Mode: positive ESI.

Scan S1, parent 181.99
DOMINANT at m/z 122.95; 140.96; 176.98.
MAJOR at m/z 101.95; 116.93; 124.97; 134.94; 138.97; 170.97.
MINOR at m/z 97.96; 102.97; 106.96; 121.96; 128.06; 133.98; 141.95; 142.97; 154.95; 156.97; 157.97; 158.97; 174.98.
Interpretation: Likely inorganic or metal-containing ion. (p = 0.65). RT = 304 s

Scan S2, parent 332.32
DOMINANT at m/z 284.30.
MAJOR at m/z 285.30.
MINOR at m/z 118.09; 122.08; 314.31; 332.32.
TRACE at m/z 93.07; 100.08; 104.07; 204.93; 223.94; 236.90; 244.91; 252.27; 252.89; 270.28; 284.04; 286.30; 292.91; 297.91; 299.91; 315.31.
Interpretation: Tentative composition C19H42NO3+. (p = 0.67). RT = 361 s

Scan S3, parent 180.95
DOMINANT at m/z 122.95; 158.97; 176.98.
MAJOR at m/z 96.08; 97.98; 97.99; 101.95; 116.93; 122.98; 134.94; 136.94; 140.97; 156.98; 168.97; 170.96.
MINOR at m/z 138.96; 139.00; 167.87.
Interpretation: Likely inorganic or metal-containing ion. (p = 0.65). RT = 318 s

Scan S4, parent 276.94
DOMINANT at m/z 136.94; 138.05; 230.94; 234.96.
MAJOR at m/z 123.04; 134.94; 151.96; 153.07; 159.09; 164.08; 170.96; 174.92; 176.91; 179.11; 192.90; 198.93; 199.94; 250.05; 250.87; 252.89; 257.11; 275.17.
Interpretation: Likely inorganic or metal-containing ion. (p = 0.65). RT = 372 s

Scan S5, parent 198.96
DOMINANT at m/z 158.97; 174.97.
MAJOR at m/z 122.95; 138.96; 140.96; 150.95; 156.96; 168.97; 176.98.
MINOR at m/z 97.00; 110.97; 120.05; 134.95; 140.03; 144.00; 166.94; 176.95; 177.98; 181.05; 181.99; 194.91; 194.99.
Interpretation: Likely inorganic or metal-containing ion. (p = 0.80). RT = 381 s

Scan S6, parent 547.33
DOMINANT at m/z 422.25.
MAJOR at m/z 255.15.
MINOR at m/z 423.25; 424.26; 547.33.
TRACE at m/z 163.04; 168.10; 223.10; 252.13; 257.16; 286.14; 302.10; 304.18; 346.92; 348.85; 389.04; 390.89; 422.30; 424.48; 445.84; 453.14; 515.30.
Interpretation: Tentative composition C32H43N4O4+. A better scan would help confirm this. (p = 0.69). RT = 299 s

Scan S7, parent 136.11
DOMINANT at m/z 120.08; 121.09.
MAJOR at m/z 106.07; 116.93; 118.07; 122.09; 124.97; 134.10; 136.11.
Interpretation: Composition C9H14N+; not identified further. RT = 428 s

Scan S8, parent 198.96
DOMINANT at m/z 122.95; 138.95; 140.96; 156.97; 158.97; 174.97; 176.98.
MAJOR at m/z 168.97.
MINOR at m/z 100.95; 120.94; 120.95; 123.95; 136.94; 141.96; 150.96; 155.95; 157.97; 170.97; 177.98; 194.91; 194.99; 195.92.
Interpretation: Likely inorganic or metal-containing ion. (p = 0.80). RT = 364 s

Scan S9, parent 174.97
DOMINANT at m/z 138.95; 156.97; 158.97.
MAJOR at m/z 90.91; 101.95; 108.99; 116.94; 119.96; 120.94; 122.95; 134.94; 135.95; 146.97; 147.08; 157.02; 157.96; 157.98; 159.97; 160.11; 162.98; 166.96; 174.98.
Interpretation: Likely inorganic or metal-containing ion. (p = 0.65). RT = 304 s

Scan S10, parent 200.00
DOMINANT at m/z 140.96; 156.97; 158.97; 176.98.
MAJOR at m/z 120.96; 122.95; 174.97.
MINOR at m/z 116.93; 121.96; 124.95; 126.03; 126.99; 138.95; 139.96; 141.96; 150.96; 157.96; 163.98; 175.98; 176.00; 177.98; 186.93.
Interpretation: Likely inorganic or metal-containing ion. (p = 0.65). RT = 388 s

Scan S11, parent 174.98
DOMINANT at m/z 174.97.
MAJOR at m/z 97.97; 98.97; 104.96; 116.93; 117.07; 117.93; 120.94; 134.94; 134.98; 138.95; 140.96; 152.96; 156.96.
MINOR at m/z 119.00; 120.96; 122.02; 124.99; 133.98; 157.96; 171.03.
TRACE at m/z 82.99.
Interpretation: Likely inorganic or metal-containing ion. (p = 0.65). RT = 307 s

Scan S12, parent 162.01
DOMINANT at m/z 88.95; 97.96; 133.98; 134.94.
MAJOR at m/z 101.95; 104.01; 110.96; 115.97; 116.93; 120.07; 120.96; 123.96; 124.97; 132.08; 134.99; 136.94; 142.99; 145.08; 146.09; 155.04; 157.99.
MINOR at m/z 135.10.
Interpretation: Likely inorganic or metal-containing ion. (p = 0.65). RT = 377 s

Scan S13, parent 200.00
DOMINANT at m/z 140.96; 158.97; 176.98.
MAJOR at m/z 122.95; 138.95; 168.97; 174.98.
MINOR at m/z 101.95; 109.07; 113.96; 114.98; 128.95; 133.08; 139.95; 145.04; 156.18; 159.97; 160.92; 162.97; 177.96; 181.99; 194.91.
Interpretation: Likely inorganic or metal-containing ion. (p = 0.80). RT = 322 s

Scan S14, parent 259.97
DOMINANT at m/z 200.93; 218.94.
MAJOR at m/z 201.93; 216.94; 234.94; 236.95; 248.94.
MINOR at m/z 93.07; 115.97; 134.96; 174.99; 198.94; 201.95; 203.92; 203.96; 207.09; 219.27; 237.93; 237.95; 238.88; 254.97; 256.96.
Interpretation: Likely inorganic or metal-containing ion. (p = 0.65). RT = 355 s

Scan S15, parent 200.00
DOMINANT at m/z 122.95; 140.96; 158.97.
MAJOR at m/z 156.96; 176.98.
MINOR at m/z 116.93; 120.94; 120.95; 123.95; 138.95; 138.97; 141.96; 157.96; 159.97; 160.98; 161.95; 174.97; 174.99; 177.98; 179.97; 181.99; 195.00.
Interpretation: Likely inorganic or metal-containing ion. (p = 0.65). RT = 350 s

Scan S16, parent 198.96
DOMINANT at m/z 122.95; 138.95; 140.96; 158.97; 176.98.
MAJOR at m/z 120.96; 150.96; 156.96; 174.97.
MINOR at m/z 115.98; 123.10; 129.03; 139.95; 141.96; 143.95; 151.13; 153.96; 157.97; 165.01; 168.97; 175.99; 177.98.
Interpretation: Likely inorganic or metal-containing ion. (p = 0.80). RT = 374 s

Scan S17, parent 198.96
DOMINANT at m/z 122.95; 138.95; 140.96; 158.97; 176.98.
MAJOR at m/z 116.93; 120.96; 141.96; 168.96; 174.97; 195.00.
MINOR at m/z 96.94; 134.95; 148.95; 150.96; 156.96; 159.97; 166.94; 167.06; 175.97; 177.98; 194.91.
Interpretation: Likely inorganic or metal-containing ion. (p = 0.80). RT = 354 s

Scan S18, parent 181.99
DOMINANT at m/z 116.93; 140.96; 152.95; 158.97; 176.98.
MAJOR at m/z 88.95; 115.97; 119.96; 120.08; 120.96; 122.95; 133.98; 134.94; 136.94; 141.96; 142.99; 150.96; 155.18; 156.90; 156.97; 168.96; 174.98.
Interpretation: Likely inorganic or metal-containing ion. (p = 0.65). RT = 354 s

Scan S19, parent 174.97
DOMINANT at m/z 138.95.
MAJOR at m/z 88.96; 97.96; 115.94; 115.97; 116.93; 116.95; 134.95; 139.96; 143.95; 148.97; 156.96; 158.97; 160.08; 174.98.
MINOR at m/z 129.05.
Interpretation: Likely inorganic or metal-containing ion. (p = 0.65). RT = 381 s

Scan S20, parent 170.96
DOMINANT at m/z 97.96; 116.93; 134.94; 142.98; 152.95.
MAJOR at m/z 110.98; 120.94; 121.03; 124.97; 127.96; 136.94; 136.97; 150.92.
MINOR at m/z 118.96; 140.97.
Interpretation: Likely inorganic or metal-containing ion. (p = 0.65). RT = 310 s

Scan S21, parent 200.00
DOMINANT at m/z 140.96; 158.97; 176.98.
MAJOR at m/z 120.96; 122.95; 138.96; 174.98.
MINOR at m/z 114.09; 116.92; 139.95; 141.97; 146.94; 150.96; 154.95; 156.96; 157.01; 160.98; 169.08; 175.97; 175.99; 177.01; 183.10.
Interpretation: Likely inorganic or metal-containing ion. (p = 0.65). RT = 386 s

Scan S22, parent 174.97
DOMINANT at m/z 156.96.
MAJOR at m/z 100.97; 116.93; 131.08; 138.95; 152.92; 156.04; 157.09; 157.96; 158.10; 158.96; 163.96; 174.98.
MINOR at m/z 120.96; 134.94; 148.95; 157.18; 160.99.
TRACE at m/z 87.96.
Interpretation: Likely inorganic or metal-containing ion. (p = 0.65). RT = 397 s
